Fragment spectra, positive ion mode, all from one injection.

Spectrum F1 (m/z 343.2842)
(81.0706, 100) = C6H9+,
(95.0861, 96) = C7H11+,
(109.1016, 55) = C8H13+,
(67.0551, 45) = C5H7+,
(69.0708, 32) = C5H9+,
(123.1171, 32) = C9H15+,
(325.2743, 32) = C20H37O3+ loss of H2O,
(307.2638, 25) = C20H35O2+ loss of 2 H2O,
(55.0552, 24) = C4H7+,
(85.0655, 24) = C5H9O+,
(97.1016, 23) = C7H13+,
(99.0811, 22) = C6H11O+,
(79.0549, 21) = C6H7+,
(93.0706, 20) = C7H9+,
(83.0862, 20) = C6H11+,
(107.0863, 16) = C8H11+,
(121.1012, 16) = C9H13+,
(91.0547, 13) = C7H7+
Annotation?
C20H39O4+; most likely C20H38O4 as [M+H]+. No structure assigned. Confidence 0.76. CE 27.5.

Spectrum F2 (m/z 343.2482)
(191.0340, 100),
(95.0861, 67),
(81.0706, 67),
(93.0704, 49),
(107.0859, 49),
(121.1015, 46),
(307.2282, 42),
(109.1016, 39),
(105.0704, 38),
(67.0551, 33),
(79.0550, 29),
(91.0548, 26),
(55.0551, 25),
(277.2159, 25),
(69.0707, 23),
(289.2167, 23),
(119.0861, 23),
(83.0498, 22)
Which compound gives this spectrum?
Mass differences fit 2 H2O to 307.2282, 3 H2O to 289.2167. Small ions: 121.1015 C9H13+, 119.0861 C9H11+, 109.1016 C8H13+, 107.0859 C8H11+, 105.0704 C8H9+, 95.0861 C7H11+, 93.0704 C7H9+, 91.0548 C7H7+. Commonly read as 91.0548 (benzyl or tropylium), though other structures fit. No confident formula. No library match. CE 27.5.

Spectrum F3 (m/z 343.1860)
(191.0339, 100),
(133.0609, 22) = C4H9N2O3+,
(123.0443, 22) = C7H7O2+,
(87.0559, 19) = C3H7N2O+,
(147.0441, 17) = C9H7O2+ loss of C7H20N2O4,
(88.0399, 15) = C3H6NO2+,
(163.0390, 14) = C9H7O3+ loss of C7H20N2O3,
(135.0441, 12) = C8H7O2+,
(70.0295, 12) = C3H4NO+,
(81.0705, 11) = C6H9+,
(147.1168, 10) = C11H15+ loss of C5H12N2O6,
(280.1543, 10) = C15H22NO4+ loss of CH5NO2,
(165.1275, 7) = C11H17O+ loss of C5H10N2O5,
(119.0494, 7) = C8H7O+,
(279.1703, 7) = C15H23N2O3+ loss of CH2O2 + H2O,
(91.0548, 7) = C7H7+,
(221.0444, 7),
(105.0703, 6) = C8H9+
What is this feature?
Ion formula probably C16H27N2O6+. This spectrum alone may not be enough to confirm it. Confidence 0.54. CE 27.5.

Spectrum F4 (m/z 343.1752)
(163.1118, 100) = C11H15O+ loss of C6H12O6,
(85.0291, 35) = C4H5O2+,
(181.1223, 19) = C11H17O2+ loss of C6H10O5,
(95.0497, 18) = C6H7O+,
(145.1011, 18) = C11H13+ loss of C6H14O7,
(69.0343, 16) = C4H5O+,
(315.0498, 14),
(121.1015, 11) = C9H13+,
(93.0704, 11) = C7H9+,
(107.0858, 11) = C8H11+,
(125.0599, 11) = C7H9O2+,
(97.0289, 10) = C5H5O2+,
(145.0496, 10) = C6H9O4+ loss of C11H18O3,
(81.0706, 9) = C6H9+,
(127.0392, 8) = C6H7O3+,
(105.0702, 8) = C8H9+,
(135.1168, 7) = C10H15+,
(91.0548, 7) = C7H7+
What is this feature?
C17H27O7+; most likely C17H26O7 as [M+H]+. No structure assigned. Confidence 0.75. CE 27.5.
Possible structures for C17H26O7 [M+H]+ (probability): Jasmolone glucoside, CCC=CCC1=C(C)C(OC2OC(CO)C(O)C(O)C2O)CC1=O: 13%; none of these: 87%

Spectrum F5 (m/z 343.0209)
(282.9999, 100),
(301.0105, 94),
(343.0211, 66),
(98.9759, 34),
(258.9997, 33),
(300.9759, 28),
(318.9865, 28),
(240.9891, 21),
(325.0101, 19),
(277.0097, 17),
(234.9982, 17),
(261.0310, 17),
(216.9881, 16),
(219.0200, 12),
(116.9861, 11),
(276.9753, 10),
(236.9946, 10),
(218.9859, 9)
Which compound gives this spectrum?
Reads as metal adduct ion. Confidence 0.54. CE 27.5.

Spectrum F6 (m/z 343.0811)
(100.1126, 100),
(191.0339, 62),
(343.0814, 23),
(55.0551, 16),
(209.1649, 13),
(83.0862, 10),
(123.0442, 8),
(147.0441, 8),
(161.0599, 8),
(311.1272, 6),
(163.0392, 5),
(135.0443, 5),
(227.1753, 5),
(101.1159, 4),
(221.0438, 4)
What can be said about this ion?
Ion formula probably C18H15O7+. CE 27.5.

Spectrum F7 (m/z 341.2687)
(81.0705, 100) = C6H9+,
(95.0861, 84) = C7H11+,
(189.0546, 56),
(93.0705, 56) = C7H9+,
(137.0599, 46) = C8H9O2+,
(109.1015, 46) = C8H13+,
(67.0550, 43) = C5H7+,
(123.1171, 42) = C9H15+,
(107.0860, 39) = C8H11+,
(305.2478, 39) = C20H33O2+ loss of 2 H2O,
(121.1015, 35) = C9H13+,
(323.2582, 31) = C20H35O3+ loss of H2O,
(79.0549, 27) = C6H7+,
(105.0703, 26) = C8H9+,
(69.0706, 25) = C5H9+,
(149.1326, 24) = C11H17+ loss of C9H20O4,
(309.1122, 22),
(187.0756, 21)
Annotation?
C20H37O4+; most likely C20H36O4 as [M+H]+. No structure assigned. Confidence 0.81. CE 27.5.

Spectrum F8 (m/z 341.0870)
(179.0340, 100) = C9H7O4+ loss of C6H10O5,
(207.0766, 19),
(323.1241, 6)
Best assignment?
[M+H]+ of C15H16O9; a weak lead is Esculin, O=c1ccc2cc(OC3OC(CO)C(O)C(O)C3O)c(O)cc2o1 or something close to it. Confidence 0.50. CE 27.5.

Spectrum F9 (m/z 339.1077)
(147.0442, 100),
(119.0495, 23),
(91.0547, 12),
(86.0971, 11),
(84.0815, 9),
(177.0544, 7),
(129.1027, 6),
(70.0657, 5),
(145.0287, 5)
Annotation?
Small ions: 129.1027 C6H13N2O+, 91.0547 C7H7+. No confident formula. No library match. CE 27.5.

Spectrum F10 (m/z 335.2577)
(335.2579, 100) = C21H35O3+ (precursor),
(67.0550, 91) = C5H7+,
(81.0705, 81) = C6H9+,
(95.0861, 62) = C7H11+,
(93.0704, 47) = C7H9+,
(79.0549, 45) = C6H7+,
(107.0859, 27) = C8H11+,
(55.0551, 25) = C4H7+,
(109.1015, 24) = C8H13+,
(91.0548, 23) = C7H7+,
(121.1014, 21) = C9H13+,
(57.0344, 20) = C3H5O+,
(69.0706, 20) = C5H9+,
(105.0703, 16) = C8H9+,
(135.1170, 12) = C10H15+,
(119.0855, 11) = C9H11+,
(131.0860, 11) = C10H11+,
(123.1170, 10) = C9H15+
Annotation?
A weak lead: MG 18:3, C21H36O4, [M+H-H2O]+. Confidence 0.60. CE 27.5.

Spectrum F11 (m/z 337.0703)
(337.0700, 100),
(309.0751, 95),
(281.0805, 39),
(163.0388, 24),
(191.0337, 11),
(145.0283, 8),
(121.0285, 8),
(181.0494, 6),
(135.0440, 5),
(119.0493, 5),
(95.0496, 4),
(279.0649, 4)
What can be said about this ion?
C19H13O6+; most likely C19H12O6 as [M+H]+. No structure assigned. CE 27.5.

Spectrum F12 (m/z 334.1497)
(172.0969, 100) = C8H14NO3+ loss of C6H10O5,
(154.0863, 68) = C8H12NO2+ loss of C6H12O6,
(126.0916, 52) = C7H12NO+,
(155.0704, 43) = C8H11O3+ loss of C6H13NO5,
(127.0757, 23) = C7H11O2+,
(81.0707, 23) = C6H9+,
(109.0652, 22) = C7H9O+,
(85.0291, 16) = C4H5O2+,
(55.0552, 8) = C4H7+,
(83.0863, 6) = C6H11+,
(69.0341, 5) = C4H5O+,
(108.0811, 5) = C7H10N+,
(98.0969, 4) = C6H12N+
Identity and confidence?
C14H24NO8+; most likely C14H23NO8 as [M+H]+. No structure assigned. Confidence 0.76. CE 27.5.

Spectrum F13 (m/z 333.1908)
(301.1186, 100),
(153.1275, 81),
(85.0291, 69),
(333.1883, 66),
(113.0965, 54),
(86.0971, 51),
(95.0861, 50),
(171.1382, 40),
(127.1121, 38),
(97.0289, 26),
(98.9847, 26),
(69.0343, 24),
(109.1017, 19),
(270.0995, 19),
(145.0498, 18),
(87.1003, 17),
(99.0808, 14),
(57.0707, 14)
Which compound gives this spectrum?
Mass differences fit C6H10O5 to 171.1382, C6H12O6 to 153.1275. Small ions: 171.1382 C10H19O2+, 153.1275 C10H17O+, 145.0498 C6H9O4+, 127.1121 C8H15O+, 113.0965 C7H13O+, 109.1017 C8H13+, 99.0808 C6H11O+, 97.0289 C5H5O2+, 95.0861 C7H11+. No confident formula. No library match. CE 27.5.

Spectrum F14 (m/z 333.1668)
(291.1450, 100) = C14H19N4O3+ loss of CH2N2,
(333.1669, 88) = C15H21N6O3+ (precursor),
(302.1246, 55) = C14H16N5O3+ loss of CH5N,
(259.1190, 50) = C13H15N4O2+ loss of C2H6N2O,
(245.0923, 29) = C13H13N2O3+ loss of C2H8N4,
(132.0445, 20) = C8H6NO+,
(195.1210, 10),
(151.0615, 10) = C6H7N4O+ loss of C9H14N2O2,
(202.0975, 10) = C11H12N3O+ loss of C4H9N3O2,
(111.0556, 9) = C5H7N2O+,
(164.0706, 9) = C9H10NO2+ loss of C6H11N5O,
(194.1178, 8) = C11H16NO2+ loss of C4H5N5O,
(284.1137, 8) = C14H14N5O2+ loss of CH7NO,
(217.0974, 7) = C12H13N2O2+ loss of C3H8N4O,
(120.0445, 7) = C7H6NO+,
(56.0503, 7) = C3H6N+,
(257.1035, 7) = C13H13N4O2+ loss of C2H8N2O,
(230.0930, 7) = C12H12N3O2+ loss of C3H9N3O
Identity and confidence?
Ion formula probably C15H21N6O3+. Confidence 0.71. CE 27.5.

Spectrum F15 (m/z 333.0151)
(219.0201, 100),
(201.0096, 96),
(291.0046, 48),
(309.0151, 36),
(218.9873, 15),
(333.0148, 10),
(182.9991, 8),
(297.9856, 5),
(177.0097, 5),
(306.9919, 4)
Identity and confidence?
Mass differences fit C2H2O to 291.0046. Tentative formulas, best first: C9H11N4O6P2+, score 0.45. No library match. CE 27.5.

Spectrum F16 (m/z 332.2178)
(86.0971, 100) = C5H12N+,
(219.1340, 27) = C9H19N2O4+ loss of C6H11NO,
(201.1235, 24) = C9H17N2O3+ loss of C6H13NO2,
(173.1287, 24) = C8H17N2O2+ loss of C7H13NO3,
(132.1020, 17) = C6H14NO2+,
(60.0453, 16) = C2H6NO+,
(98.9847, 4)
What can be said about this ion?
[M+H]+ of C15H29N3O5; a weak lead is Leu-Ser-Ile, CCC(C)C(NC(=O)C(CO)NC(=O)C(N)CC(C)C)C(=O)O or something close to it. Confidence 0.51. CE 27.5.
Possible structures for C15H29N3O5 [M+H]+ (probability): Ile-Ser-Ile, CCC(C)C(N)C(=O)NC(CO)C(=O)NC(C(=O)O)C(C)CC: 11%; Leu-Ser-Leu, CC(C)CC(N)C(=O)NC(CO)C(=O)NC(CC(C)C)C(=O)O: 6%; Ile-Ser-Leu, CCC(C)C(N)C(=O)NC(CO)C(=O)NC(CC(C)C)C(=O)O: 4%; Leu-Ser-Ile, CCC(C)C(NC(=O)C(CO)NC(=O)C(N)CC(C)C)C(=O)O: 4%; none of these: 75%

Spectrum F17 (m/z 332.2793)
(197.1901, 100) = C13H25O+ loss of C5H13NO3,
(314.2688, 84) = C18H36NO3+ loss of H2O,
(81.0706, 75) = C6H9+,
(98.9847, 74),
(95.0861, 71) = C7H11+,
(225.1850, 56),
(67.0550, 53) = C5H7+,
(71.0863, 40) = C5H11+,
(57.0708, 36) = C4H9+,
(69.0707, 36) = C5H9+,
(71.0499, 33) = C4H7O+,
(79.0550, 32) = C6H7+,
(93.0704, 29) = C7H9+,
(83.0862, 28) = C6H11+,
(91.0548, 28) = C7H7+,
(55.0551, 27) = C4H7+,
(109.1015, 25) = C8H13+,
(82.0658, 25) = C5H8N+
Which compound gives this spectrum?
Ion formula probably C18H38NO4+. Confidence 0.70. CE 27.5.

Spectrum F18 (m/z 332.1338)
(108.0812, 100) = C7H10N+,
(152.0707, 80) = C8H10NO2+ loss of C6H12O6,
(332.1341, 56) = C14H22NO8+ (precursor),
(314.1232, 42) = C14H20NO7+ loss of H2O,
(124.0759, 19) = C7H10NO+,
(136.0759, 14) = C8H10NO+ loss of C6H12O7,
(134.0601, 12) = C8H8NO+ loss of C6H14O7,
(170.0810, 11) = C8H12NO3+ loss of C6H10O5,
(85.0291, 7) = C4H5O2+,
(69.0344, 6) = C4H5O+,
(106.0656, 6) = C7H8N+,
(123.0680, 5),
(97.0290, 4) = C5H5O2+
Identity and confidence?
[M+H]+ of C14H21NO8; a weak lead is Pyridoxine + O-Hex, Cc1ncc(COC2OC(CO)C(O)C(O)C2O)c(CO)c1O or something close to it. Likely class: Pyridines and derivatives. Confidence 0.68. CE 27.5.
Possible structures for C14H21NO8 [M+H]+ (probability): Pyridoxine + O-Hex, Cc1ncc(COC2OC(CO)C(O)C(O)C2O)c(CO)c1O: 24%; Cc1ncc(COCC2OC(O)C(O)C(O)C2O)c(CO)c1O: 6%; Cc1ncc(COC2(CO)OC(CO)C(O)C2O)c(CO)c1O: 4%; none of these: 66%

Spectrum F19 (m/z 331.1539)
(151.0754, 100) = C9H11O2+ loss of C10H12O3,
(137.0598, 75) = C8H9O2+ loss of C11H14O3,
(98.9846, 49),
(287.1277, 44) = C17H19O4+ loss of C2H4O,
(227.1065, 36) = C15H15O2+ loss of C4H8O3,
(189.0910, 34) = C12H13O2+ loss of C7H10O3,
(255.1016, 31) = C16H15O3+ loss of C3H8O2,
(91.0548, 31) = C7H7+,
(195.0807, 26) = C14H11O+ loss of C5H12O4,
(163.0754, 24) = C10H11O2+ loss of C9H12O3,
(119.0495, 20) = C8H7O+,
(167.0854, 18) = C13H11+ loss of C6H12O5,
(285.1126, 17) = C17H17O4+ loss of C2H6O,
(129.0700, 17) = C10H9+,
(253.0859, 15) = C16H13O3+ loss of C3H10O2,
(165.0701, 15) = C13H9+ loss of C6H14O5,
(253.1223, 15) = C17H17O2+ loss of C2H6O3,
(223.0754, 14)
Which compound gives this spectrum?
C19H23O5+; most likely C19H22O5 as [M+H]+. No structure assigned. Confidence 0.86. CE 27.5.

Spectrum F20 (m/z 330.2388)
(72.0816, 100) = C4H10N+,
(171.1492, 35) = C9H19N2O+ loss of C7H13NO3,
(98.9847, 22),
(199.1442, 16) = C10H19N2O2+ loss of C6H13NO2,
(55.0551, 7) = C4H7+,
(86.0970, 7) = C5H12N+,
(231.1705, 4) = C11H23N2O3+ loss of C5H9NO,
(284.1680, 4),
(301.0663, 4)
Which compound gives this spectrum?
C16H32N3O4+; most likely C16H31N3O4 as [M+H]+. No structure assigned. Confidence 0.96. CE 27.5.
Possible structures for C16H31N3O4 [M+H]+ (probability): Val-Val-Leu, CC(C)CC(NC(=O)C(NC(=O)C(N)C(C)C)C(C)C)C(=O)O: 29%; Val-Val-Ile, CCC(C)C(NC(=O)C(NC(=O)C(N)C(C)C)C(C)C)C(=O)O: 18%; none of these: 53%

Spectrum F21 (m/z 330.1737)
(98.9847, 100),
(81.0706, 77) = C6H9+,
(223.1152, 60) = C13H19OS+ loss of C3H9NO3,
(60.0453, 46) = C2H6NO+,
(312.1629, 37) = C16H26NO3S+ loss of H2O,
(99.0810, 34) = C6H11O+,
(173.1326, 32) = C13H17+ loss of C3H11NO4S,
(191.1431, 28) = C13H19O+ loss of C3H9NO3S,
(107.0859, 26) = C8H11+,
(122.0272, 25) = C3H8NO2S+,
(241.1257, 19) = C13H21O2S+ loss of C3H7NO2,
(131.0857, 18) = C10H11+ loss of C6H17NO4S,
(330.1743, 18) = C16H28NO4S+ (precursor),
(93.0704, 16) = C7H9+,
(105.0704, 16) = C8H9+,
(79.0549, 15) = C6H7+,
(133.1014, 14) = C10H13+ loss of C6H15NO4S,
(313.0820, 14)
Which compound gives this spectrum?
C16H28NO4S+; most likely C16H27NO4S as [M+H]+. No structure assigned. Confidence 0.80. CE 27.5.

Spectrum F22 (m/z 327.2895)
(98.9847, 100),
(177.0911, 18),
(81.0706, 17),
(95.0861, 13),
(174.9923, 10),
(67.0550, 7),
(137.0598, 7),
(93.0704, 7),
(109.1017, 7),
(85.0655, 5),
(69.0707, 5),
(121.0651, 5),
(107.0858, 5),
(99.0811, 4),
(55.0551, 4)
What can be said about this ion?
C20H39O3+; most likely C20H38O3 as [M+H]+. No structure assigned. Much of the strong signal is not assigned to this ion. CE 27.5.

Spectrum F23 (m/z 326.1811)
(98.9847, 100),
(85.0291, 82) = C4H5O2+,
(145.0497, 31) = C6H9O4+ loss of C7H19NO4,
(83.0862, 22) = C6H11+,
(97.0290, 22) = C5H5O2+,
(298.0793, 17),
(127.0392, 17) = C6H7O3+ loss of C7H21NO5,
(69.0343, 15) = C4H5O+,
(299.0538, 14),
(101.0966, 14) = C6H13O+,
(174.9921, 13),
(164.0423, 9),
(163.0387, 8) = C9H7O3+ loss of C4H21NO5,
(55.0549, 8) = C4H7+,
(164.0708, 8) = C9H10NO2+ loss of C4H18O6,
(109.0287, 7) = C6H5O2+,
(136.0755, 6),
(61.0291, 6) = C2H5O2+
Annotation?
C13H28NO8+; most likely C13H24O8 as [M+NH4]+. No structure assigned. Confidence 0.94. CE 27.5.

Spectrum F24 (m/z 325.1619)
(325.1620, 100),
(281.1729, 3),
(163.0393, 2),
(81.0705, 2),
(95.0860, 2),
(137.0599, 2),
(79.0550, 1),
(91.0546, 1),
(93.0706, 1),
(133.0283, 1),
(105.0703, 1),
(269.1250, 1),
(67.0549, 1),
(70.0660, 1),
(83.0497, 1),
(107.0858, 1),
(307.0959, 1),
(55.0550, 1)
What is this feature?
Mass differences fit CO2 to 281.1729. Small ions: 107.0858 C8H11+, 105.0703 C8H9+, 95.0860 C7H11+, 91.0546 C7H7+, 83.0497 C5H7O+, 81.0705 C6H9+. Commonly read as 91.0546 (benzyl or tropylium), though other structures fit. No confident formula. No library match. CE 27.5.

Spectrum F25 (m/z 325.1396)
(191.0816, 100) = C10H11N2O2+ from *n1c(=O)c(=O)[nH]c2cc(C)c(C)cc21,
(307.1289, 33) = C15H19N2O5+ loss of H2O,
(325.1391, 23) = C15H21N2O6+ (precursor),
(69.0343, 16) = C4H5O+,
(81.0342, 16) = C5H5O+,
(173.0711, 10) = C10H9N2O+ loss of C5H12O5,
(147.0916, 7) = C9H11N2+ loss of C6H10O6,
(145.0760, 6) = C9H9N2+ loss of C6H12O6,
(175.0868, 6) = C10H11N2O+ loss of C5H10O5,
(99.0446, 6) = C5H7O2+,
(71.0499, 5) = C4H7O+,
(118.0655, 5) = C8H8N+
Annotation?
[M+H]+ of C15H20N2O6, probably Quinoxalinedione + 2Methyl +, Cc1cc2[nH]c(=O)c(=O)n(CC(O)C(O)C(O)CO)c2cc1C. Likely class: Diazanaphthalenes. Confidence 0.83. CE 27.5.
Possible structures for C15H20N2O6 [M+H]+ (probability): Quinoxalinedione + 2Methyl +, Cc1cc2[nH]c(=O)c(=O)n(CC(O)C(O)C(O)CO)c2cc1C: 83%; none of these: 17%

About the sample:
Source given for the study: Tamarindus indica
Mass spectrometer: Q Exactive
Dataset: Reference metabolome of Tamarindus indica, several tissues, redundant spectra removed
